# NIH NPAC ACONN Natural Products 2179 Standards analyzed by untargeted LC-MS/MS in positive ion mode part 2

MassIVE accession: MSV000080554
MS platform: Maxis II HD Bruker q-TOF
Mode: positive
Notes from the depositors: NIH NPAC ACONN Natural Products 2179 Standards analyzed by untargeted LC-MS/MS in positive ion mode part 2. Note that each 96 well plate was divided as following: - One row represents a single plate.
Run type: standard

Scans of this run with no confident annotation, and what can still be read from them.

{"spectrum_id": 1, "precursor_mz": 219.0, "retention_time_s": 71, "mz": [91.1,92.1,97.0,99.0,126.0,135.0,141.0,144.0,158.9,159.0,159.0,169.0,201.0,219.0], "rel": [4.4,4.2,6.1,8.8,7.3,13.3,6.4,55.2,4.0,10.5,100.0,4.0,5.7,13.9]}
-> Likely inorganic or metal-containing ion. A better scan would help confirm this.

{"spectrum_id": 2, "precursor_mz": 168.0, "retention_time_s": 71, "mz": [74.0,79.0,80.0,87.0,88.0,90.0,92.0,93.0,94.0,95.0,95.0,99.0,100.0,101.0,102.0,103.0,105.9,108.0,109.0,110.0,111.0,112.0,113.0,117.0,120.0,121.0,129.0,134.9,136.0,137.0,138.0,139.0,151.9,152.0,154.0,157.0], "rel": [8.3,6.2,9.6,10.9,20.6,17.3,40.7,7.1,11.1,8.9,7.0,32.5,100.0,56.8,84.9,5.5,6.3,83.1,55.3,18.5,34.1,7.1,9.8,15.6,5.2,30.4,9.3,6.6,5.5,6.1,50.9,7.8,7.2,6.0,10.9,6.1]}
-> Likely magnesium adduct ion: MgC5H8N2OS+.

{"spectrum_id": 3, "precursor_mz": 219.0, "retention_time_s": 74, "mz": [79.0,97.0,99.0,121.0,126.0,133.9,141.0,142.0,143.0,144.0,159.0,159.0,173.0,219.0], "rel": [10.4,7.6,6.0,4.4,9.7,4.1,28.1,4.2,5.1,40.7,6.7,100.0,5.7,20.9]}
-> Likely inorganic or metal-containing ion. A better scan would help confirm this.

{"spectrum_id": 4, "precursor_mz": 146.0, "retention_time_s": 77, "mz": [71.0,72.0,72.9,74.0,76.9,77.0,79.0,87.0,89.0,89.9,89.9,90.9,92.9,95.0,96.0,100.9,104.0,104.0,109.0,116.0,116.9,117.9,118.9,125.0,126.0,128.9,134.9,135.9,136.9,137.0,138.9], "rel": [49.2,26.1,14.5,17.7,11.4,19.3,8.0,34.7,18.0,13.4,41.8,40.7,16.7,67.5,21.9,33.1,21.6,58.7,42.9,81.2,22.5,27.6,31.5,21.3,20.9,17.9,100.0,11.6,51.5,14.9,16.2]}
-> Likely inorganic or metal-containing ion. A better scan would help confirm this.

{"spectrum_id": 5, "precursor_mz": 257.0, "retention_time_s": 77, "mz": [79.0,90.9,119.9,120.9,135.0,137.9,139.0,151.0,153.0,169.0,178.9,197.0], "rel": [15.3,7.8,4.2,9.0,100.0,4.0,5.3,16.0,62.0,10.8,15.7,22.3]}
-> Likely inorganic or metal-containing ion.

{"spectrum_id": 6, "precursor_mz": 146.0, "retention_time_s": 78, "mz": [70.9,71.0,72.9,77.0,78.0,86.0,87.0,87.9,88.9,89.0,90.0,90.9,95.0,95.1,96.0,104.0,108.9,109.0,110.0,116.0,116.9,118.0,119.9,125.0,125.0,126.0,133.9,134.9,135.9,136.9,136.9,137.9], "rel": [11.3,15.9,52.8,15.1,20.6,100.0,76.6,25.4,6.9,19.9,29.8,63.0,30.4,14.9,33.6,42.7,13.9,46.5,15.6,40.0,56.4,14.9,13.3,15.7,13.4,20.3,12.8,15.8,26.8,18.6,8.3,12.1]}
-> Likely inorganic or metal-containing ion. A better scan would help confirm this.

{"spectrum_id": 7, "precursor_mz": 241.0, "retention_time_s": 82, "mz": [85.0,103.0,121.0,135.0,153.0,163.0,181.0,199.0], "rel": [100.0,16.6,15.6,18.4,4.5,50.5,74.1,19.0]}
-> Likely inorganic or metal-containing ion.

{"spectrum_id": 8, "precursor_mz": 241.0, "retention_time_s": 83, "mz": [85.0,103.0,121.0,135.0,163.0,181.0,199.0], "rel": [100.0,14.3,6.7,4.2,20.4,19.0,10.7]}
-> Likely inorganic or metal-containing ion.

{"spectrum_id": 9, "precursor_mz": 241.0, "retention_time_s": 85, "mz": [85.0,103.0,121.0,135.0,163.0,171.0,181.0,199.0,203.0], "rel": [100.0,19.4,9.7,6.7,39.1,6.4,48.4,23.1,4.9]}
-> Likely inorganic or metal-containing ion.

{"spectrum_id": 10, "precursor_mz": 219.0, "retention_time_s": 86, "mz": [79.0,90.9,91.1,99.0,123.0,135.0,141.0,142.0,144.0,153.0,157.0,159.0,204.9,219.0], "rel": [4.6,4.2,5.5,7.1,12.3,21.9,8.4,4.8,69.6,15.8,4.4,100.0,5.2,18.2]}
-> Likely inorganic or metal-containing ion. A better scan would help confirm this.

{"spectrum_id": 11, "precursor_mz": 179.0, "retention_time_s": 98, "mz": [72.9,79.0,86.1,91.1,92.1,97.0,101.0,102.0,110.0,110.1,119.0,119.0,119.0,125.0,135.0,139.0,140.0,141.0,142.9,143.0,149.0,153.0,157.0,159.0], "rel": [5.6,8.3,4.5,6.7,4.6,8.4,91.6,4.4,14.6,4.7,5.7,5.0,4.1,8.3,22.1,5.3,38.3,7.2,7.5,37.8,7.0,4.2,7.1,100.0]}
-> Tentative composition C4H12NaO2S2+. A better scan would help confirm this.

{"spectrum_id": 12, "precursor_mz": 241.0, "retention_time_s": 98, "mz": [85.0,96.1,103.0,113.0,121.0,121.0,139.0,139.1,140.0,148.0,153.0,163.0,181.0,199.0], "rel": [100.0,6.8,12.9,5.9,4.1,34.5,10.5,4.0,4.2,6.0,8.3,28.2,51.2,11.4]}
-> Likely inorganic or metal-containing ion.

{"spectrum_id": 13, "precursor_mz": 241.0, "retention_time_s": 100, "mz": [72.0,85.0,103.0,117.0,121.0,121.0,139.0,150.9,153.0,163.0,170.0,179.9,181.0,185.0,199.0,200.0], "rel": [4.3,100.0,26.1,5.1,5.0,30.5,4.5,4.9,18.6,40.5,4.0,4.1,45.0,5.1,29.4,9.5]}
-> Likely inorganic or metal-containing ion.

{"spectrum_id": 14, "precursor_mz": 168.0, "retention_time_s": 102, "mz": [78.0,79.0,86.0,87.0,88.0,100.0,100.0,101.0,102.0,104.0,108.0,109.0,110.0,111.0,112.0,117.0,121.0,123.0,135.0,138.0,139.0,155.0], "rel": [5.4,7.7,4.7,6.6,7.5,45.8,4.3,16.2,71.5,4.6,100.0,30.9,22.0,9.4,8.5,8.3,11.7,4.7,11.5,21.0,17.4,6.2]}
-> Likely magnesium adduct ion: MgC5H8N2OS+.

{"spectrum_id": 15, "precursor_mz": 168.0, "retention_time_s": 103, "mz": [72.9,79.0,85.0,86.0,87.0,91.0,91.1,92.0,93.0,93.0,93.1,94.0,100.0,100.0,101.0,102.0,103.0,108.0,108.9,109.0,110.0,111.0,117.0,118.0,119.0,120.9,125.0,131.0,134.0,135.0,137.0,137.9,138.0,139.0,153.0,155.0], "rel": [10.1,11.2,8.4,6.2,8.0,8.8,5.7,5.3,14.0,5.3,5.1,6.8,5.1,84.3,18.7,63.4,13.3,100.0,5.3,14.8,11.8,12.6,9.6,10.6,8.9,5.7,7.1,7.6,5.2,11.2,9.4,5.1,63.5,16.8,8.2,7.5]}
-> Likely magnesium adduct ion: MgC5H8N2OS+.

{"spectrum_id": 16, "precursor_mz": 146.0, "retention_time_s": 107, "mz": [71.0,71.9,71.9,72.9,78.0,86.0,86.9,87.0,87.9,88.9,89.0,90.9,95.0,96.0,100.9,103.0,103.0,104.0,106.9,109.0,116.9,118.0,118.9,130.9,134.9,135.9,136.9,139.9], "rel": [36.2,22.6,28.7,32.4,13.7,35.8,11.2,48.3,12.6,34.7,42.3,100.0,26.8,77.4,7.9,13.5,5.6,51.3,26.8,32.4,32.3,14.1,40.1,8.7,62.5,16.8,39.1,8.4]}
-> Likely inorganic or metal-containing ion. A better scan would help confirm this.
